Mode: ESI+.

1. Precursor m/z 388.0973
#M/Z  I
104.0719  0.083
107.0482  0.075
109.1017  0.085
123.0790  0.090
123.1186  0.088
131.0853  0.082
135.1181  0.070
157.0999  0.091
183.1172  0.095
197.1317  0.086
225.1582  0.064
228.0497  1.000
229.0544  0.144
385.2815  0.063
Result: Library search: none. Formula: undetermined. Fragments with one fitting formula: 135.1181 C10H15+, 123.1186 C9H15+, 104.0719 C4H10NO2+. Elutes at 4.3 min.

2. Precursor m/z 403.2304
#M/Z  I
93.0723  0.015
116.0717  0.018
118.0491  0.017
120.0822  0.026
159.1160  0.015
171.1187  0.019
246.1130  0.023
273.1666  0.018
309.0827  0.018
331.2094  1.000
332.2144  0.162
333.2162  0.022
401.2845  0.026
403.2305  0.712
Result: Ion C18H36NaO8+, likely [M+Na]+ of C18H36O8; structure open. Estimated probability 0.83. Elutes at 4.4 min.
Structure candidates for C18H36O8 [M+Na]+, most likely first: 30% CC(O)COC(C)COC(C)COC(C)COC(C)COCCC(=O)O; 12% CCC(C)COCCOCCOCCOCCOCCOCCC(=O)O; 3% CC(O)COC(C)COC(C)COC(C)COC(C)COC(C)C(=O)O (in silico); 55% not listed

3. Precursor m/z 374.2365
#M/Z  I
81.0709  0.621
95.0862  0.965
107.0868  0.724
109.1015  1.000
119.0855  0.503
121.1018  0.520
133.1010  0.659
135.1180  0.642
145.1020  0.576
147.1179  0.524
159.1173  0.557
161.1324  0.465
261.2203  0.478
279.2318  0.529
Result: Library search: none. Formula candidates: C19H36NO4S+ 0.58. If right, neutral C19H35NO4S, [M+H]+. If C19H36NO4S+: fragments: 279.2318 C18H31O2+, 261.2203 C18H29O+, 161.1324 C12H17+, 159.1173 C12H15+, 147.1179 C11H15+, 145.1020 C11H13+, 135.1180 C10H15+, 133.1010 C10H13+, 121.1018 C9H13+, 119.0855 C9H11+, 109.1015 C8H13+, 107.0868 C8H11+, 95.0862 C7H11+, 81.0709 C6H9+. Elutes at 4.4 min.

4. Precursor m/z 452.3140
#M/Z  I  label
95.0608  0.091  C5H7N2+
110.0715  0.509  C5H8N3+
111.0775  0.093
137.0598  0.120  C8H9O2+
156.0768  0.402  C6H10N3O2+
159.1164  0.078  C12H15+
213.1639  0.069  C16H21+
271.2036  0.073
395.2967  0.090
406.3071  0.375  C23H40N3O3+ (CH2O2 lost)
407.3079  0.121
408.3235  0.072  C23H42N3O3+ (CO2 lost)
450.2987  0.103
452.3136  1.000  C24H42N3O5+ precursor
Result: Best ion formula, uncertain: C24H42N3O5+. Estimated probability 0.59. Elutes at 4.5 min.
Structure candidates for C24H41N3O5 [M+H]+, most likely first: 12% O=C(O)CCCCCCCCCCCCCCCCC(=O)NC(Cc1cnc[nH]1)C(=O)O (in silico); 88% not listed

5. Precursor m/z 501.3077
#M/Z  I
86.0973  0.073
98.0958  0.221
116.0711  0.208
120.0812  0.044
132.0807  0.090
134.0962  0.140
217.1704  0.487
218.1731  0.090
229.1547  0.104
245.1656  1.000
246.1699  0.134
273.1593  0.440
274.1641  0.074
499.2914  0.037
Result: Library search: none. Formula: undetermined. Fragments with one fitting formula: 116.0711 C5H10NO2+, 98.0958 C6H12N+, 86.0973 C5H12N+. Elutes at 4.5 min.

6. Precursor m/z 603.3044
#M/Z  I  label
116.0708  0.171  C5H10NO2+
120.0807  0.098  C8H10N+
180.1013  0.168  C10H14NO2+
200.0924  0.201  C9H14NO4+
227.1023  0.229  C10H15N2O4+
251.1400  0.146  C13H19N2O3+
263.1396  0.258  C14H19N2O3+
269.1494  0.068  C13H21N2O4+
295.1661  0.216
303.1718  0.087
313.1768  1.000
314.1817  0.155
323.1588  0.120
341.1709  0.284
Result: Best ion formula, uncertain: C30H43N4O9+. Estimated probability 0.53. Elutes at 4.5 min.

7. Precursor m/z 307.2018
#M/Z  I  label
83.0865  0.052  C6H11+
93.0713  0.041  C7H9+
105.0703  0.070  C8H9+
122.0966  1.000  C8H12N+
123.0814  0.044  C8H11O+
123.0999  0.065
126.0925  0.106  C7H12NO+
136.1127  0.061  C9H14N+
164.1070  0.198  C10H14NO+
165.1081  0.042
180.1024  0.049  C10H14NO2+
182.1177  0.950  C10H16NO2+
183.1206  0.108
247.1810  0.165  C15H23N2O+ (C2H4O2 lost)
Result: Best ion formula, uncertain: C17H27N2O3+. Estimated probability 0.51. Elutes at 4.5 min.

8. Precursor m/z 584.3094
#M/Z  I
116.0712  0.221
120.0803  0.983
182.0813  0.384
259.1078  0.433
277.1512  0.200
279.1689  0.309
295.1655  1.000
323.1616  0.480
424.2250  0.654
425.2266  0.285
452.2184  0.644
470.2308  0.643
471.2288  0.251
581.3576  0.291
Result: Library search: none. Formula: undetermined. Fragments with one fitting formula: 116.0712 C5H10NO2+. Elutes at 4.5 min.

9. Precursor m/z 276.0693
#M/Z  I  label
129.0700  0.151  C10H9+
170.0609  0.142  C11H8NO+
173.0601  0.422  C11H9O2+
184.0514  0.210
200.0295  1.000
201.0335  0.241
202.0088  0.532
202.0297  0.254
203.0416  0.134
216.0478  0.561  C12H10NOS+ (C2H4O2 lost)
217.0322  0.467  C12H9O2S+ (C2H5NO lost)
218.0365  0.261
244.0425  0.202  C13H10NO2S+ (CH4O lost)
245.0515  0.481
Result: Best ion formula, uncertain: C14H14NO3S+. Estimated probability 0.89. Elutes at 4.6 min.

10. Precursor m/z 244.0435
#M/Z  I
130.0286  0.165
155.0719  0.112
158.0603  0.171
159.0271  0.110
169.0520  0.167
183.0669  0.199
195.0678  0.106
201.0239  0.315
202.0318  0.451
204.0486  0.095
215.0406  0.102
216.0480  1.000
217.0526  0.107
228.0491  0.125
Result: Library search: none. Formula candidates: C13H10NO2S+ 0.81; C10H11FNO3S+ 0.16. If right, neutral C13H9NO2S, [M+H]+. If C13H10NO2S+: fragments: 216.0480 C12H10NOS+, 202.0318 C11H8NOS+, 159.0271 C10H7S+, 158.0603 C10H8NO+. Neutral losses: CO to 216.0480, C2H2O to 202.0318. Elutes at 4.6 min.

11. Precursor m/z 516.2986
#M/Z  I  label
121.1011  0.102  C9H13+
126.0223  0.126  C2H8NO3S+
142.0259  1.000
145.1016  0.106  C11H13+
199.1488  0.141  C15H19+
208.0641  0.105  C7H14NO4S+
209.1339  0.147
211.1455  0.102
227.1427  0.160  C16H19O+
319.2407  0.255  C24H31+
337.2520  0.452  C24H33O+
338.2579  0.183
462.2668  0.415  C26H40NO4S+ (3 H2O lost)
463.2710  0.189
Result: Likely Taurocholic acid, CC(CCC(=O)NCCS(=O)(=O)O)C1CCC2C3C(O)CC4CC(O)CCC4(C)C3CC(O)C12C or a close isomer (C26H45NO7S, [M+H]+). Class: Steroids and steroid derivatives. Estimated probability 0.89. Elutes at 4.6 min.
Structure candidates for C26H45NO7S [M+H]+, most likely first: 30% Taurocholic acid, CC(CCC(=O)NCCS(=O)(=O)O)C1CCC2C3C(O)CC4CC(O)CCC4(C)C3CC(O)C12C; 11% CC(CCC(=O)NCCS(=O)(=O)O)C1CCC2C3(O)CCC4CC(O)CCC4(C)C3CC(O)C12C; 10% taurohyocholic acid, CC(CCC(=O)NCCS(=O)(=O)O)C1CCC2C3C(O)C(O)C4CC(O)CCC4(C)C3CCC12C; 5% CC(CCC(=O)NCCS(=O)(=O)O)C1CCC2C3CC(O)C4CC(O)CCC4(C)C3CC(O)C12C; 4% CC(CCC(=O)NCCS(=O)(=O)O)C1CCC2C3C(O)CC4CC(O)CCC4(C)C3C(O)CC12C; 40% not listed

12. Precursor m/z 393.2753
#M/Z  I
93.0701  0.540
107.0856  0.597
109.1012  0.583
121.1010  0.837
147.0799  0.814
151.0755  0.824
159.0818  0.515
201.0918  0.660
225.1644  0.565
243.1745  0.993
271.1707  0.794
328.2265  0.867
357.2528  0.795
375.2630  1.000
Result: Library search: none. Formula candidates: C22H37N2O4+ 0.85. If right, neutral C22H36N2O4, [M+H]+. If C22H37N2O4+: assigned ions: 375.2630 C22H35N2O3+, 357.2528 C22H33N2O2+, 328.2265 C21H30NO2+, 243.1745 C17H23O+, 201.0918 C13H13O2+, 159.0818 C11H11O+, 151.0755 C9H11O2+, 147.0799 C10H11O+, 121.1010 C9H13+, 109.1012 C8H13+, 107.0856 C8H11+, 93.0701 C7H9+. Neutral losses: H2O to 375.2630, 2 H2O to 357.2528. Elutes at 4.6 min.

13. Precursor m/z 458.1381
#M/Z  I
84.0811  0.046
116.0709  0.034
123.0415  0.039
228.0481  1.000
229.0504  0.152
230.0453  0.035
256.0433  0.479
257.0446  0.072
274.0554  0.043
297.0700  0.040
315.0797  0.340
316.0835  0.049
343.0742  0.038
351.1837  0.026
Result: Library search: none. Formula candidates: C22H24N3O6S+ 0.14. Elutes at 4.6 min.

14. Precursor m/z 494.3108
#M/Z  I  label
136.0766  0.241  C8H10NO+
155.1053  0.175  C9H15O2+
161.0604  0.180  C10H9O2+
165.0553  0.197  C9H9O3+
171.0806  0.162  C12H11O+
186.1503  0.184  C10H20NO2+
245.1538  0.711  C16H21O2+
258.1857  0.647  C17H24NO+
287.1651  1.000  C18H23O3+
304.1911  0.365  C18H26NO3+
312.1955  0.507
313.1790  0.226
330.2088  0.293  C20H28NO3+
412.2935  0.165
Result: Ion C27H44NO7+, likely [M+H]+ of C27H43NO7; structure open. This scan alone may not settle the call. Estimated probability 0.82. Elutes at 4.6 min.

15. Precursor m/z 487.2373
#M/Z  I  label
154.0858  0.130
166.0865  0.079
180.1026  0.231
182.0817  0.266
194.0812  0.215
228.0487  0.090
267.1709  0.082
295.1653  0.223
335.2377  0.139  C21H35OS+
353.2486  0.411  C21H37O2S+
354.2533  0.080
371.2581  1.000  C21H39O3S+
372.2612  0.247
468.3611  0.117
Result: Best ion formula, uncertain: C24H39O8S+. Class: Steroids and steroid derivatives. This scan alone may not settle the call. Estimated probability 0.78. Elutes at 4.7 min.
Structure candidates for C24H38O8S [M+H]+, most likely first: 25% CC(CCC(=O)O)C1CCC2C3C(OS(=O)(=O)O)CC4CC(=O)CCC4(C)C3CC(O)C12C; 75% not listed

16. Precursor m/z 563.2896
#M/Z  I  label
116.0707  0.260  C5H10NO2+
120.0807  0.182  C8H10N+
169.1341  0.133  C9H17N2O+
181.1334  0.387  C10H17N2O+
209.1288  0.236  C11H17N2O2+
225.1595  1.000  C12H21N2O2+
226.1633  0.122
253.1552  0.649
254.1579  0.105
263.1390  0.612  C14H19N2O3+
264.1411  0.124
273.1644  0.292
356.1968  0.099
400.2235  0.165
Result: Best ion formula, uncertain: C28H43N4O6S+. Estimated probability 0.53. Elutes at 4.7 min.

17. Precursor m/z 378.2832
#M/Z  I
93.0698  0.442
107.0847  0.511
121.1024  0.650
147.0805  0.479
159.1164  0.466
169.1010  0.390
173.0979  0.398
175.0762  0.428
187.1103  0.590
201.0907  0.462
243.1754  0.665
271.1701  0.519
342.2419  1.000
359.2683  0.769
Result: Best ion formula, uncertain: C22H37N2O3+. What was isolated is the M+1 isotope of that ion. Estimated probability 0.54. Elutes at 4.7 min.

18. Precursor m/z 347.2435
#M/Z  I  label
93.0703  0.261  C7H9+
95.0864  0.386  C7H11+
109.1007  0.348  C8H13+
121.1009  0.446  C9H13+
133.1023  0.282  C10H13+
139.1116  0.219  C9H15O+
145.1016  0.309  C11H13+
147.1166  0.370  C11H15+
149.0953  0.236  C10H13O+
159.1158  0.250  C12H15+
163.1114  0.238  C11H15O+
216.0483  0.212
275.2017  0.566  C18H27O2+ (H8O4 lost)
293.2110  1.000  C18H29O3+ (3 H2O lost)
Result: Ion C18H35O6+, likely [M+H]+ of C18H34O6; structure open. Class: Fatty Acyls. Estimated probability 0.96. Elutes at 4.7 min.
Structure candidates for C18H34O6 [M+H]+, most likely first: 30% Phloionic acid, O=C(O)CCCCCCCC(O)C(O)CCCCCCCC(=O)O; 70% not listed

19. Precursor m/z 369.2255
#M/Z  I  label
105.0702  0.165  C8H9+
107.0856  0.169  C8H11+
119.0854  0.224  C9H11+
133.1016  0.233  C10H13+
145.1026  0.233  C11H13+
147.1174  0.193  C11H15+
157.1015  0.187  C12H13+
159.1169  0.279  C12H15+
161.1333  0.163  C12H17+
171.1156  0.162  C13H15+
185.1331  0.174  C14H17+
199.1494  0.192  C15H19+
213.1647  0.358
355.2632  1.000
Result: Best ion formula, uncertain: C20H33O6+. Another ion of the same compound would help confirm this. Estimated probability 0.66. Elutes at 4.7 min.

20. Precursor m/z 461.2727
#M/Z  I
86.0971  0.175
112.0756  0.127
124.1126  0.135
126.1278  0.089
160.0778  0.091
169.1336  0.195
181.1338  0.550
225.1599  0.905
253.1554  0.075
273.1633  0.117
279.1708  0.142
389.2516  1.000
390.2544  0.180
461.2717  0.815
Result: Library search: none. Formula: undetermined. Fragments with one fitting formula: 126.1278 C8H16N+, 86.0971 C5H12N+. Elutes at 4.8 min.

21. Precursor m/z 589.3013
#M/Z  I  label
299.1395  0.255  C17H19N2O3+
333.1842  0.051
346.1923  0.099  C22H24N3O+
348.2075  0.181  C22H26N3O+
392.1968  0.107
405.2065  0.060
406.2123  0.155
421.2352  0.169
447.2147  0.059  C28H31O5+
464.2177  0.827
465.2245  0.699  C28H33O6+
466.2327  1.000
467.2372  0.221
589.3008  0.219
Result: Ion C33H41N4O6+, likely [M+H]+ of C33H40N4O6; structure open. Estimated probability 0.87. Elutes at 4.8 min.
Structure candidates for C33H40N4O6 [M+H]+, most likely first: 13% CC=C1C(=CC2=NC(=Cc3[nH]c(CC4NC(=O)C(CC)=C4C)c(C)c3CCC(=O)O)C(CCC(=O)O)=C2C)NC(=O)C1C (in silico); 87% not listed

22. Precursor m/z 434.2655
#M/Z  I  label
86.0971  0.288  C5H12N+
110.0959  0.212  C7H12N+
128.1073  0.966  C7H14NO+
140.1423  0.328  C9H18N+
143.0858  0.189  C11H11+
146.0271  0.704
159.1150  0.179
169.1336  0.389  C9H17N2O+
171.1187  0.170  C13H15+
181.1336  0.201  C10H17N2O+
197.1642  0.167  C11H21N2O+
225.1599  0.353  C12H21N2O2+
241.1904  1.000  C13H25N2O2+
414.2270  0.194
Result: Ion C23H36N3O5+, likely [M+H]+ of C23H35N3O5; structure open. Estimated probability 0.73. Elutes at 4.8 min.

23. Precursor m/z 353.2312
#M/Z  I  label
109.1003  0.189  C8H13+
119.0838  0.172  C9H11+
123.0798  0.161  C8H11O+
131.0844  0.183  C10H11+
133.1019  0.229  C10H13+
143.0835  0.165
145.1024  0.162  C11H13+
147.1173  0.205  C11H15+
157.1000  0.234  C12H13+
159.1167  0.209  C12H15+
161.1345  0.173
173.1321  0.163  C13H17+
179.0707  0.190  C10H11O3+
353.2309  1.000  C20H33O5+ precursor
Result: Ion C20H33O5+, likely [M+H]+ of C20H32O5; structure open. Estimated probability 0.76. Elutes at 4.8 min.

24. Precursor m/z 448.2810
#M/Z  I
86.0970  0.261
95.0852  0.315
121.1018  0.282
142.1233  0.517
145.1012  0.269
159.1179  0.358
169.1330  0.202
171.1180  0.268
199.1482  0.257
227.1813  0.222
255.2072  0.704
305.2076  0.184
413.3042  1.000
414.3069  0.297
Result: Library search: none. Formula: undetermined. Fragments with one fitting formula: 121.1018 C9H13+, 86.0970 C5H12N+. Elutes at 4.8 min.

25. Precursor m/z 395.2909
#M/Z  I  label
147.0801  0.564  C10H11O+
151.0756  0.336  C9H11O2+
161.0955  0.277  C11H13O+
163.0761  0.562  C10H11O2+
175.0761  0.458  C11H11O2+
175.1122  0.324  C12H15O+
227.1791  0.280
245.1903  0.609  C17H25O+
273.1853  0.454
330.2426  1.000  C21H32NO2+ (CH7NO2 lost)
331.2465  0.262
359.2700  0.885  C22H35N2O2+ (2 H2O lost)
360.2577  0.447  C22H34NO3+ (H2O + NH3 lost)
377.2799  0.850  C22H37N2O3+ (H2O lost)
Result: Ion C22H39N2O4+, likely [M+H]+ of C22H38N2O4; structure open. This scan alone may not settle the call. Estimated probability 0.73. Elutes at 4.9 min.

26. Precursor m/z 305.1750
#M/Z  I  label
95.0841  0.184  C7H11+
124.0762  0.183
135.0817  0.203  C9H11O+
148.0753  0.467
151.0748  1.000  C9H11O2+
175.0748  0.189  C11H11O2+
177.0912  0.291  C11H13O2+
180.1023  0.342
189.0909  0.951  C12H13O2+
191.1073  0.466  C12H15O2+
203.1064  0.255  C13H15O2+
215.1138  0.230
217.1224  0.220  C14H17O2+ (C4H8O2 lost)
243.1501  0.396
Result: Ion C18H25O4+, likely [M+H]+ of C18H24O4; structure open. Estimated probability 0.85. Elutes at 4.9 min.
Structure candidates for C18H24O4 [M+H]+, most likely first: 17% CC(=CCCC1(C)CCc2cc(O)c(C)c(C)c2O1)C(=O)O (in silico); 83% not listed

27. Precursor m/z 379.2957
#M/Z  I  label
147.0805  0.385  C10H11O+
151.0755  0.245  C9H11O2+
161.0961  0.187  C11H13O+
163.0757  0.362  C10H11O2+
175.0758  0.328  C11H11O2+
175.1120  0.219  C12H15O+
227.1793  0.176
245.1900  0.373  C17H25O+
255.1744  0.188
273.1853  0.356
344.2588  1.000  C22H34NO2+ (H2O + NH3 lost)
345.2620  0.214
361.2848  0.852  C22H37N2O2+ (H2O lost)
362.2878  0.172
Result: Ion C22H39N2O3+, likely [M+H]+ of C22H38N2O3; structure open. Estimated probability 0.77. Elutes at 5.0 min.

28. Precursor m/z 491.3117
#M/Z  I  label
84.0815  0.342  C5H10N+
128.0710  0.233  C6H10NO2+
128.1071  0.222  C7H14NO+
130.0869  0.449  C6H12NO2+
166.1590  0.183  C11H20N+
183.1861  0.370  C11H23N2+
255.1710  0.791  C13H23N2O3+
327.1969  0.408  C21H27O3+
404.2285  0.229
405.2387  0.223
410.2686  0.218  C26H36NO3+ (CH7NO3 lost)
465.2523  0.180
473.3010  1.000  C27H41N2O5+ (H2O lost)
474.3027  0.349
Result: Best ion formula, uncertain: C27H43N2O6+. This scan alone may not settle the call. Estimated probability 0.75. Elutes at 5.0 min.

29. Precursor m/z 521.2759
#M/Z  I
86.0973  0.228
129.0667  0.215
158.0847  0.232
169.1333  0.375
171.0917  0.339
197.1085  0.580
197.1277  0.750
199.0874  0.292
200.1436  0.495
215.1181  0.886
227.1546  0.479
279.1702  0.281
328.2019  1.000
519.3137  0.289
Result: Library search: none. Formula: undetermined. Fragments with one fitting formula: 86.0973 C5H12N+. Elutes at 5.0 min.

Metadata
Species: Mus musculus
MS platform: maXis
Preparation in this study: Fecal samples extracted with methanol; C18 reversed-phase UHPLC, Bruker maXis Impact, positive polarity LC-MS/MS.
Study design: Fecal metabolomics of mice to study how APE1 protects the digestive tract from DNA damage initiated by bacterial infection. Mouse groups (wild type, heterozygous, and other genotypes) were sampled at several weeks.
Extract: methanol
Material: feces
Method: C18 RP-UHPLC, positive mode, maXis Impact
Data set: SEED Mouse Fecal
Repository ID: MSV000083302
